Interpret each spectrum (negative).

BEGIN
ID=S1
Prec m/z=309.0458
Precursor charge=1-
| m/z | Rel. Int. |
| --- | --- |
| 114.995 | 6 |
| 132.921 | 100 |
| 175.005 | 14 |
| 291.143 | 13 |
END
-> Likely inorganic or metal-containing ion. Observed at 16.6 min. Energy setting: 35.

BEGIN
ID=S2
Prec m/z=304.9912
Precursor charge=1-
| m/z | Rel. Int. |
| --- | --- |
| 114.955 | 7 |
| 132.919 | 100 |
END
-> Likely inorganic or metal-containing ion. Observed at 17.1 min. Energy setting: 35.

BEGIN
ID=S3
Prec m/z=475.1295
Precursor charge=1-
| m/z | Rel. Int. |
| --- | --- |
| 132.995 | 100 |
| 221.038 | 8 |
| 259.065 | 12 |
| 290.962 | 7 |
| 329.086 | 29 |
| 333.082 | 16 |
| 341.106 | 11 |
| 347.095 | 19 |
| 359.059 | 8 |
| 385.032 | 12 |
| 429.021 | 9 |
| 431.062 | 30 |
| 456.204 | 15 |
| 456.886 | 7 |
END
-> Formula candidates: C24H22F3N2O3S- (59% of fragment height). Observed at 16.8 min. Energy setting: 35.

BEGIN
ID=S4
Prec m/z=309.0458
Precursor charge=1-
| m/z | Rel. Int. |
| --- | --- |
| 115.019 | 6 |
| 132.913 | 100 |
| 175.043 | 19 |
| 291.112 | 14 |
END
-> Likely inorganic or metal-containing ion. This scan alone may not settle the call. Observed at 16.4 min. Energy setting: 35.

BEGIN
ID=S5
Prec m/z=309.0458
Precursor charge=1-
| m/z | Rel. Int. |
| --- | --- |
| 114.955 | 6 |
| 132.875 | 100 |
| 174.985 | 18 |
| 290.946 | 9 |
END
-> Likely inorganic or metal-containing ion. Observed at 16.9 min. Energy setting: 35.

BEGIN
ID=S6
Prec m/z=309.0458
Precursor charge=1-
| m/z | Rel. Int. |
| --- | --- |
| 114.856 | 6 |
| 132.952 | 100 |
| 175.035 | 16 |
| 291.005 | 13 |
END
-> Likely inorganic or metal-containing ion. This scan alone may not settle the call. Observed at 16.8 min. Energy setting: 35.

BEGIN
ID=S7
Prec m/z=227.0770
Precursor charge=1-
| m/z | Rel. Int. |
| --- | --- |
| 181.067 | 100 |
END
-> Tentative composition C7H15O8-. This scan alone may not settle the call. Some main peaks are unassigned, so the spectrum may be mixed. Observed at 17.1 min. Energy setting: 35.

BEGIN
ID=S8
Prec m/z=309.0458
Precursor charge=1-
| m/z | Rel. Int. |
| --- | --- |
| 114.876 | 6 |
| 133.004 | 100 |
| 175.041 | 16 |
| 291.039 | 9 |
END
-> Likely inorganic or metal-containing ion. This scan alone may not settle the call. Observed at 16.2 min. Energy setting: 35.

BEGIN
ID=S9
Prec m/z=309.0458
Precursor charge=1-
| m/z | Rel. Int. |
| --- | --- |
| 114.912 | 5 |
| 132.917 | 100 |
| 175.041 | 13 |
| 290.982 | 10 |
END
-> Likely inorganic or metal-containing ion. Observed at 16.8 min. Energy setting: 35.

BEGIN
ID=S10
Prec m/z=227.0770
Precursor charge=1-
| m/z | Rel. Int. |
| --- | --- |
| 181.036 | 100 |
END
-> Tentative composition C7H15O8-. Observed at 16.8 min. Energy setting: 35.
Assigned peaks: 181.036 = C5H9O7-

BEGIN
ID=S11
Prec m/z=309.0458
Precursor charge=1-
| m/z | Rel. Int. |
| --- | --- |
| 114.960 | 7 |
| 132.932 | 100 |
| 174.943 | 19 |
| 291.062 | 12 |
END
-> Likely inorganic or metal-containing ion. Observed at 16.1 min. Energy setting: 35.

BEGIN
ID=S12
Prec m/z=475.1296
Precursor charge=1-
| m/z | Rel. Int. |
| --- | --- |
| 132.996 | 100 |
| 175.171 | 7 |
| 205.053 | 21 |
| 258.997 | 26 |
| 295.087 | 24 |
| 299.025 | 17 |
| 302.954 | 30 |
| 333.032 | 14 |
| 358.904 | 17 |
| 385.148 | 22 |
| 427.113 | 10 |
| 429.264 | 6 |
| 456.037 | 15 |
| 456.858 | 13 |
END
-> Formula candidates: C21H23N4O7S- (61% of fragment height). Observed at 16.9 min. Energy setting: 35.

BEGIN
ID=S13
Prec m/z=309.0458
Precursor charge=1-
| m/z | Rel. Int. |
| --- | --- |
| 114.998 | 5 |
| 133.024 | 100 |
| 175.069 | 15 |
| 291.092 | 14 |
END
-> Likely inorganic or metal-containing ion. This scan alone may not settle the call. Observed at 16.5 min. Energy setting: 35.

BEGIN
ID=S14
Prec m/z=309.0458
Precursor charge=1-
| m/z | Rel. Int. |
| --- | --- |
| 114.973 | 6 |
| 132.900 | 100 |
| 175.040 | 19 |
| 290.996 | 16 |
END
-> Likely inorganic or metal-containing ion. Observed at 16.5 min. Energy setting: 35.

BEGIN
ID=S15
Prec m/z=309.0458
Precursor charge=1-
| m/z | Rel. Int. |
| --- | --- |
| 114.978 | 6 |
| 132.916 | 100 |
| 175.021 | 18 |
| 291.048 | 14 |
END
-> Likely inorganic or metal-containing ion. This scan alone may not settle the call. Observed at 16.6 min. Energy setting: 35.

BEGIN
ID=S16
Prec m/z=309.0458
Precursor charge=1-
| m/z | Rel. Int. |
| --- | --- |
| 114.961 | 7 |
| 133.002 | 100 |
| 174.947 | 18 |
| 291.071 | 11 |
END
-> Likely inorganic or metal-containing ion. This scan alone may not settle the call. Observed at 16.3 min. Energy setting: 35.

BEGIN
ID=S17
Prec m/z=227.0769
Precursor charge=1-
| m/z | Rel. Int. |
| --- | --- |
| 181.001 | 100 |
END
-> Tentative composition C7H15O8-. This scan alone may not settle the call. Some main peaks are unassigned, so the spectrum may be mixed. Observed at 16.8 min. Energy setting: 35.

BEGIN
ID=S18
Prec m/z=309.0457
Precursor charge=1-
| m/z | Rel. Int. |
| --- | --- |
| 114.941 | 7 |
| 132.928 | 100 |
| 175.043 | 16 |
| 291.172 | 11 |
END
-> Likely inorganic or metal-containing ion. This scan alone may not settle the call. Observed at 16.7 min. Energy setting: 35.

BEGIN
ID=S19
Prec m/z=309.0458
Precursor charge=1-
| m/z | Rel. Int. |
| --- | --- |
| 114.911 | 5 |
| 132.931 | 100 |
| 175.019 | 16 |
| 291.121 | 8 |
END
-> Likely inorganic or metal-containing ion. Observed at 16.1 min. Energy setting: 35.

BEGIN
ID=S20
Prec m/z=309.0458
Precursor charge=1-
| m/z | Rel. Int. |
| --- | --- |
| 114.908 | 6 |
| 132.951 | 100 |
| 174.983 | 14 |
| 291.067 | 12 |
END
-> Likely inorganic or metal-containing ion. Observed at 16.4 min. Energy setting: 35.

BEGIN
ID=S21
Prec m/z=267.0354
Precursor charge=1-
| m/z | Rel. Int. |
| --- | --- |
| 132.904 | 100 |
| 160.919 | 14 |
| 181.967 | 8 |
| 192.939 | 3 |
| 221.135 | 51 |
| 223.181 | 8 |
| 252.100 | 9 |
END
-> Likely inorganic or metal-containing ion. Observed at 16.5 min. Energy setting: 35.

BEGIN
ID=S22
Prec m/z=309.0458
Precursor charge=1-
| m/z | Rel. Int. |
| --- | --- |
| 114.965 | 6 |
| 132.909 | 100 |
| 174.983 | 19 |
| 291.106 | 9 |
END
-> Likely inorganic or metal-containing ion. This scan alone may not settle the call. Observed at 16.3 min. Energy setting: 35.

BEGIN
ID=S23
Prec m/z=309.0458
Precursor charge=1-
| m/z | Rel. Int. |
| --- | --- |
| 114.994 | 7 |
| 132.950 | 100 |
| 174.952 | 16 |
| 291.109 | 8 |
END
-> Likely inorganic or metal-containing ion. Observed at 16.7 min. Energy setting: 35.

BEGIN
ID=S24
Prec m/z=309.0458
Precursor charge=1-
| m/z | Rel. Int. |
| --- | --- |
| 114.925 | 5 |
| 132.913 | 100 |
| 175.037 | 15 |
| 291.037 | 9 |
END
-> Likely inorganic or metal-containing ion. Observed at 16.2 min. Energy setting: 35.

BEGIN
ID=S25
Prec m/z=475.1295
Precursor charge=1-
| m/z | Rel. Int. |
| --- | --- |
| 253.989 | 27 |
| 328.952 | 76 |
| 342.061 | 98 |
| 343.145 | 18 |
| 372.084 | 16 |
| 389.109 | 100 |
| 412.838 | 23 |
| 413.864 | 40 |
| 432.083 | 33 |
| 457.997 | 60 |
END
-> Formula candidates: C24H22F3N2O3S- (50% of fragment height). Observed at 16.9 min. Energy setting: 35.

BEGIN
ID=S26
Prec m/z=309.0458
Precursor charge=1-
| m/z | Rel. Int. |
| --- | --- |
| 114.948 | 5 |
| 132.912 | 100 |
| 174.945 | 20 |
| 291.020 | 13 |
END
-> Likely inorganic or metal-containing ion. Observed at 16.3 min. Energy setting: 35.

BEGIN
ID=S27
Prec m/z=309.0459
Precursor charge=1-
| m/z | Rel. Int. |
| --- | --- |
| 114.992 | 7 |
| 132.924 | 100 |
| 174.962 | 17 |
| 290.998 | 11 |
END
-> Likely inorganic or metal-containing ion. This scan alone may not settle the call. Observed at 16.8 min. Energy setting: 35.

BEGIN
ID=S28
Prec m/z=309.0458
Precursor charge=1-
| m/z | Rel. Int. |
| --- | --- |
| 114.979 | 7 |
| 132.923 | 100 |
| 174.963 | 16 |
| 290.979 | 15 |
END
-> Likely inorganic or metal-containing ion. Observed at 16.4 min. Energy setting: 35.

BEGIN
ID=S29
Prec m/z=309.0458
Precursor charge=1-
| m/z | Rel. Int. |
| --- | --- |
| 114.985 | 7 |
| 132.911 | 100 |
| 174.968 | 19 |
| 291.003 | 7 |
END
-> Likely inorganic or metal-containing ion. Observed at 17.0 min. Energy setting: 35.

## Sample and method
Listed for the study as a whole: Petroselinum crispum, blank sample
MS platform: LTQ-FT (Thermo Fisher Scientific)
Run details: organism: Petroselinum crispum; tissue: shoot; treatment: cultivation shelf grown
Project: LC-MS analysis of parsley
Accession: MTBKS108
